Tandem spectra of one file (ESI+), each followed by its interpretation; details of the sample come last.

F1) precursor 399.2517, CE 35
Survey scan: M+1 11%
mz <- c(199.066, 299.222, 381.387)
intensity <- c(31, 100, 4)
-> Candidate ion formulas, none certain: C17H39N2O6S+, score 0.40. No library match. Eluted at 5476 s.

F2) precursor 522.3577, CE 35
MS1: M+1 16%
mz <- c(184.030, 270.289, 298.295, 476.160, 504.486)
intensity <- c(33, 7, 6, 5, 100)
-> Tentative composition C26H53NO7P+. This scan alone may not settle the call. Much of the strong signal is not assigned to this ion. Eluted at 5598 s.

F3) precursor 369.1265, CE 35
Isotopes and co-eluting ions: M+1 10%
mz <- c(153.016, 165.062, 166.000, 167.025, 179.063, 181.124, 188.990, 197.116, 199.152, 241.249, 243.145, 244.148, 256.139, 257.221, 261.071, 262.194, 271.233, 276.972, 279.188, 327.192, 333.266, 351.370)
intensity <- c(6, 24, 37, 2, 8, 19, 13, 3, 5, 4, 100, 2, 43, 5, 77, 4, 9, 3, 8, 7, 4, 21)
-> No confident formula. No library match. Eluted at 5865 s.

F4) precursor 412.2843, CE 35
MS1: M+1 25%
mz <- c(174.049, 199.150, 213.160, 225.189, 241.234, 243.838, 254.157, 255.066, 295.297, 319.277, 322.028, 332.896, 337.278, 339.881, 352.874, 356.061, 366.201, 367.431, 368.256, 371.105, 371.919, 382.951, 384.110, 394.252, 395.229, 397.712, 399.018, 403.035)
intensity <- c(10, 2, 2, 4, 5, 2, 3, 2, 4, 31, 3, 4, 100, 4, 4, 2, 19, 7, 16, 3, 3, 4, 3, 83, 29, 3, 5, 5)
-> Tentative composition C26H38NO3+. Estimated probability 0.66. Eluted at 6326 s.
Peaks:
  394.252 = C26H34O3+•
  337.278 = C24H35N+•

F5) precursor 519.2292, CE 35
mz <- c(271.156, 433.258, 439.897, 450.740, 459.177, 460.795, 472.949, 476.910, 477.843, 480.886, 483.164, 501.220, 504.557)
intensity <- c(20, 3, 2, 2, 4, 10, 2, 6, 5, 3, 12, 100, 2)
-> Precursor loses H2O to 501.220. Candidate ion formulas, none certain: C21H35N4O11+, score 0.13. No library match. The spectrum may be mixed. Eluted at 6336 s.

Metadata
Listed for the study as a whole: Petroselinum crispum, blank sample
Instrument: LTQ-FT (Thermo Fisher Scientific)
Run details: cultivar: Paramount; organism: Petroselinum crispum; tissue: shoot; treatment: cultivation shelf grown
Dataset: LC-MS analysis of parsley
Accession: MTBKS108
